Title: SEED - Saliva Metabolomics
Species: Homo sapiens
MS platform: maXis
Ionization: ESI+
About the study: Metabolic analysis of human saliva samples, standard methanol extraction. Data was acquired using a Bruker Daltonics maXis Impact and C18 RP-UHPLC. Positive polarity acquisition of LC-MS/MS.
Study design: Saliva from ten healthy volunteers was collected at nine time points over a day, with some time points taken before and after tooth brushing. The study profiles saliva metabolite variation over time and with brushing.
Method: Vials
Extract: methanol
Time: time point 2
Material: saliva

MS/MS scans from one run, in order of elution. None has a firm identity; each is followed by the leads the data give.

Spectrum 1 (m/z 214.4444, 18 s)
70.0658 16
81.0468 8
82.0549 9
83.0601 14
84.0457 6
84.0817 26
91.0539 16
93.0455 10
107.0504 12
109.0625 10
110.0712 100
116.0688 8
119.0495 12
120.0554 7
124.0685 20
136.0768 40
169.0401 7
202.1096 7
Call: No confident formula. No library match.

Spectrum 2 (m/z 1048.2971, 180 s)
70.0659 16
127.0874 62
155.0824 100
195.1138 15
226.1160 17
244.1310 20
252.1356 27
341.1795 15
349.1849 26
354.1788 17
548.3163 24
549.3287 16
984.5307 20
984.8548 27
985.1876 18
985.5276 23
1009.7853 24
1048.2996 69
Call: By mass alone: 127.0874 C6H11N2O+, 70.0659 C4H8N+. Commonly read as 70.0659 (proline immonium), though other structures fit. No confident formula. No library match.

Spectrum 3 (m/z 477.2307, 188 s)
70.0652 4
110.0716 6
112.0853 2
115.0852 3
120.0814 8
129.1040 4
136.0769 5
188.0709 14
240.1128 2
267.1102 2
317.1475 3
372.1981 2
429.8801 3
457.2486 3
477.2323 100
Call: By mass alone: 136.0769 C8H10NO+, 120.0814 C8H10N+, 70.0652 C4H8N+. Commonly read as 136.0769 (tyrosine immonium), 120.0814 (phenylalanine immonium), 70.0652 (proline immonium), though other structures fit. No confident formula. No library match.
